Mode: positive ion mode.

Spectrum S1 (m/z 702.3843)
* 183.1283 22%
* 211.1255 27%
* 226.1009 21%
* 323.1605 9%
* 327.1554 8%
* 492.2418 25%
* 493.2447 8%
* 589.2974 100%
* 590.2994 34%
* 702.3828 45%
No annotation. RT = 2.9 min

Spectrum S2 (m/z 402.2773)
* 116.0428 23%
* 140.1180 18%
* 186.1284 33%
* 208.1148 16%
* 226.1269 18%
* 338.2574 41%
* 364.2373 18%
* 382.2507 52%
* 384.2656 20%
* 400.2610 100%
Neutral losses: H2O to 384.2656. By mass alone: 140.1180 C7H14N3+. RT = 3.6 min

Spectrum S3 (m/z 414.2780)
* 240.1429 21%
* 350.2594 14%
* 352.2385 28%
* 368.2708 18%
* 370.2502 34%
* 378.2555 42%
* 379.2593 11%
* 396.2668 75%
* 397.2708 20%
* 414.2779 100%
Neutral losses: H2O to 396.2668, 2 H2O to 378.2555, CH2O2 to 368.2708. RT = 3.8 min

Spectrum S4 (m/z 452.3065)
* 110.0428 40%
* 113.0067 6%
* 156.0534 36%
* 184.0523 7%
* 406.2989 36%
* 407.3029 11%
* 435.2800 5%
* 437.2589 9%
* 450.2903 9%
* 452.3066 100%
Neutral losses: NH3 to 435.2800, CH2O2 to 406.2989. RT = 3.6 min

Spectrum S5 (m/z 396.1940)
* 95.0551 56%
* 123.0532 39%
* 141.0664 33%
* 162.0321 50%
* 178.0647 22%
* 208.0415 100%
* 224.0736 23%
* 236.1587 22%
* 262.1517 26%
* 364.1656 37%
Neutral losses: CH4O to 364.1656. RT = 2.9 min

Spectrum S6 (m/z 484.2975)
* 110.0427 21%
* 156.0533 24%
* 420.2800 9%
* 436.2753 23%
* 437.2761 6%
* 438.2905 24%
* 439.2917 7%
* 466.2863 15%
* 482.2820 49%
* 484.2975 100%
Neutral losses: H2O to 466.2863, CH2O2 to 438.2905, CH2O2 + H2O to 420.2800. RT = 3.2 min

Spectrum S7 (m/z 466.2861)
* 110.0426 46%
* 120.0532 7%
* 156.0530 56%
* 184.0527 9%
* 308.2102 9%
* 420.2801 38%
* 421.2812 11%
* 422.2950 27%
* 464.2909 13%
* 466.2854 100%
Neutral losses: CO2 to 422.2950, CH2O2 to 420.2801. RT = 3.4 min

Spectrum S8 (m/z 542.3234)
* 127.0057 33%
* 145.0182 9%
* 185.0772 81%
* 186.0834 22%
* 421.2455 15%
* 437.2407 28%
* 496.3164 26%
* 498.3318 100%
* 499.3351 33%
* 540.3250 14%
Neutral losses: CO2 to 498.3318, CH2O2 to 496.3164. RT = 3.4 min

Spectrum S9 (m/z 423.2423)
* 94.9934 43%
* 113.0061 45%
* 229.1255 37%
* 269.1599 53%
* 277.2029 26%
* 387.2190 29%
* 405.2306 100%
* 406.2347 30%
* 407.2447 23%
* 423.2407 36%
Neutral losses: H2O to 405.2306, 2 H2O to 387.2190. RT = 3.7 min

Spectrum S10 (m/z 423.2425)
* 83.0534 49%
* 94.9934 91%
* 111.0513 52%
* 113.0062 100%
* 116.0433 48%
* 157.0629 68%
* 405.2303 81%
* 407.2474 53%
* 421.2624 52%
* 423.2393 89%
Neutral losses: H2O to 405.2303. RT = 3.6 min

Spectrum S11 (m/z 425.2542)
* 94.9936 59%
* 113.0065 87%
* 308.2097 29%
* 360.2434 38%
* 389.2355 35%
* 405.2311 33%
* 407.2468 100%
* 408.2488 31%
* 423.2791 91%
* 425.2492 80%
No annotation. RT = 3.8 min

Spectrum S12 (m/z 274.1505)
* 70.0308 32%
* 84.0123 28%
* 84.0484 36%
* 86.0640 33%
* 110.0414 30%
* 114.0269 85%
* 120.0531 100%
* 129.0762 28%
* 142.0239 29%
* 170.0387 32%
Unassigned. RT = 2.7 min

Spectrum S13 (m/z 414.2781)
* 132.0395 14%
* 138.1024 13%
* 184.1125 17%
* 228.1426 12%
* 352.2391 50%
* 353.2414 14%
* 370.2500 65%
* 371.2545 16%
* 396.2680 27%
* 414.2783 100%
Neutral losses: H2O to 396.2680. By mass alone: 138.1024 C7H12N3+. RT = 3.5 min

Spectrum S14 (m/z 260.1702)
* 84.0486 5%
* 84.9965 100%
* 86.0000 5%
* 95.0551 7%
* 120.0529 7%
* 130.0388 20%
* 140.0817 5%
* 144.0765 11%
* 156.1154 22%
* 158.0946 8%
By mass alone: 144.0765 C5H10N3O2+, 140.0817 C6H10N3O+. RT = 2.8 min

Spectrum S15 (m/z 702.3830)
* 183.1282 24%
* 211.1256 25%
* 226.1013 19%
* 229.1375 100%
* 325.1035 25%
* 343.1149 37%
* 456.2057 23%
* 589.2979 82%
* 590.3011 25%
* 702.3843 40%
Best ion formula, uncertain: C32H53N7NaO9+. This scan alone may not settle the call. Confidence 0.67. RT = 2.9 min.
Peak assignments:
229.1375 C6H18N6NaO2+
456.2057 C17H31N5NaO8+
702.3843 C32H53N7NaO9+ precursor

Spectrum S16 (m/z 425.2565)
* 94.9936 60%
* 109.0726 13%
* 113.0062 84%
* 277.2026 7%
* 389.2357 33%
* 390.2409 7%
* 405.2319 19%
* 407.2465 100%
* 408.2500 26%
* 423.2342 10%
Neutral losses: H2O to 407.2465, 2 H2O to 389.2357. RT = 3.8 min

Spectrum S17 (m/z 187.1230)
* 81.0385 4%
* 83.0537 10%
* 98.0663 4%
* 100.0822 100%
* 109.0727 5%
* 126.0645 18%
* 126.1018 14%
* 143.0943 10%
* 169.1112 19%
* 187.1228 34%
Neutral losses: H2O to 169.1112. RT = 3.2 min

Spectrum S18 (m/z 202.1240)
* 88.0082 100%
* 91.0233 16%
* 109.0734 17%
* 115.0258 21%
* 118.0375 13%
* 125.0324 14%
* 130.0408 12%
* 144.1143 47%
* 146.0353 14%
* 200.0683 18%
Not annotated. RT = 2.5 min

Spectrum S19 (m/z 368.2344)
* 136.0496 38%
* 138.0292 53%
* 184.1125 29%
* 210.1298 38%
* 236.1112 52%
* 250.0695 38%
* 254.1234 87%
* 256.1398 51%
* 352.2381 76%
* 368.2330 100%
By mass alone: 138.0292 C5H4N3O2+. RT = 3.3 min

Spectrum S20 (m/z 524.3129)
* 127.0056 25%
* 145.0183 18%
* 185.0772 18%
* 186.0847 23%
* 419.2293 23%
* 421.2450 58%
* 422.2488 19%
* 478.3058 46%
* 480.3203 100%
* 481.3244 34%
Neutral losses: CO2 to 480.3203, CH2O2 to 478.3058. RT = 3.8 min

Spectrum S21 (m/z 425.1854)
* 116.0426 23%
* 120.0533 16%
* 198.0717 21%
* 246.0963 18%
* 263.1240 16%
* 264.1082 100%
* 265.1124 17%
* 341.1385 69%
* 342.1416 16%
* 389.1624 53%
Neutral losses: 2 H2O to 389.1624. RT = 2.4 min

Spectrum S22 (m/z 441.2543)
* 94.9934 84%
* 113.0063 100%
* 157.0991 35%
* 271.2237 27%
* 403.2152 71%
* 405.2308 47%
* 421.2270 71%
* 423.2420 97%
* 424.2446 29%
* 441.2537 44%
Neutral losses: H2O to 423.2420, 2 H2O to 405.2308. RT = 3.6 min

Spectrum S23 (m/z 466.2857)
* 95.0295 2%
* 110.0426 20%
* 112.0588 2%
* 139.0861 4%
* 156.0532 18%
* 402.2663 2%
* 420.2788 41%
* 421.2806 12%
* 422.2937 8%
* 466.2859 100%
Neutral losses: CO2 to 422.2937, CH2O2 to 420.2788. RT = 3.4 min

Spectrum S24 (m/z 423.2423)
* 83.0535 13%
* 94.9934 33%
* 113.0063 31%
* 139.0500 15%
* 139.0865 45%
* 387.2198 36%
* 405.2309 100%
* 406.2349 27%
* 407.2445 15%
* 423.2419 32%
Neutral losses: H2O to 405.2309, 2 H2O to 387.2198. By mass alone: 139.0500 C6H7N2O2+. RT = 3.7 min

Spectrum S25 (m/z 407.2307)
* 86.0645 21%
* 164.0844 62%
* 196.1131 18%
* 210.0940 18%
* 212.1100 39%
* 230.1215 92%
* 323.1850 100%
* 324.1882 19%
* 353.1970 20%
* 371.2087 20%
Neutral losses: 2 H2O to 371.2087, 3 H2O to 353.1970. RT = 2.5 min

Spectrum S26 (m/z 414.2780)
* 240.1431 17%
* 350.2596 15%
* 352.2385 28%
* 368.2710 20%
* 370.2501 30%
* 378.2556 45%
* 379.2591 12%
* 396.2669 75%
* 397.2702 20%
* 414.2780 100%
Neutral losses: H2O to 396.2669, 2 H2O to 378.2556, CH2O2 to 368.2710, CH2O2 + H2O to 350.2596. RT = 3.8 min

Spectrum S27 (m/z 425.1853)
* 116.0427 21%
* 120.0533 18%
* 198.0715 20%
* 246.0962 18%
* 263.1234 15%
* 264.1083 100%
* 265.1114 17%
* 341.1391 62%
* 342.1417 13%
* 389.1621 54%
Neutral losses: 2 H2O to 389.1621. RT = 2.5 min

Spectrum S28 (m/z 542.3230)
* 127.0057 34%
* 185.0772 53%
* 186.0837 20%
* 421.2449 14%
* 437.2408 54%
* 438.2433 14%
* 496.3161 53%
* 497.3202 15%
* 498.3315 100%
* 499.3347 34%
Neutral losses: CO2 to 498.3315, CH2O2 to 496.3161. RT = 3.3 min

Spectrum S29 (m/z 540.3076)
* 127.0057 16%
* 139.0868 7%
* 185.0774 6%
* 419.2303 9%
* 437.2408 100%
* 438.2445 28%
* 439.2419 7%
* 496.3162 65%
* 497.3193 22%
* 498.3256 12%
Neutral losses: CO2 to 496.3162. By mass alone: 139.0868 C7H11N2O+. RT = 3.4 min

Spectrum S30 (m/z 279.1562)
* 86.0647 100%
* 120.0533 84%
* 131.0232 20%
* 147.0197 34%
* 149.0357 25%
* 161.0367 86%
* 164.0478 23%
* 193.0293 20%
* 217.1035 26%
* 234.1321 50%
No confident match or formula. RT = 2.7 min

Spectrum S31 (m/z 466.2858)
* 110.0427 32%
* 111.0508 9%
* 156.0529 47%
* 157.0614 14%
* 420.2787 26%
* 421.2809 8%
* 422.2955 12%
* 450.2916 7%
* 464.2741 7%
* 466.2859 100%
Neutral losses: CO2 to 422.2955, CH2O2 to 420.2787. RT = 3.3 min

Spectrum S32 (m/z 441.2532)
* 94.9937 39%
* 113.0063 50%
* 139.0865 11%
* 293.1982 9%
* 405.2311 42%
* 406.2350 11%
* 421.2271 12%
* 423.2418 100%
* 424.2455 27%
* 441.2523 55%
Neutral losses: H2O to 423.2418, 2 H2O to 405.2311. RT = 3.5 min

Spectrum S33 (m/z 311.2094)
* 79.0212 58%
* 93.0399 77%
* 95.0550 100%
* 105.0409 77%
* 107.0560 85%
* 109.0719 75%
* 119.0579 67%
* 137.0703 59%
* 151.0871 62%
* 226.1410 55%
Unassigned. RT = 3.7 min

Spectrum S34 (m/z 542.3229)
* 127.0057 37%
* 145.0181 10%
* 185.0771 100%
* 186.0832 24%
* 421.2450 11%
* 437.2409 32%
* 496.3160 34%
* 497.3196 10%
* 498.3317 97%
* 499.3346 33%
Neutral losses: CO2 to 498.3317, CH2O2 to 496.3160. RT = 3.3 min

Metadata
Species: Clitocybe nuda
Acquired on: impact HD
Extract: methanol
Material: mushroom fruiting body tissue
Setting: wild collected, mushroom festival, rural
Study: Mount Pisgah Mushrooms 2019 Samples
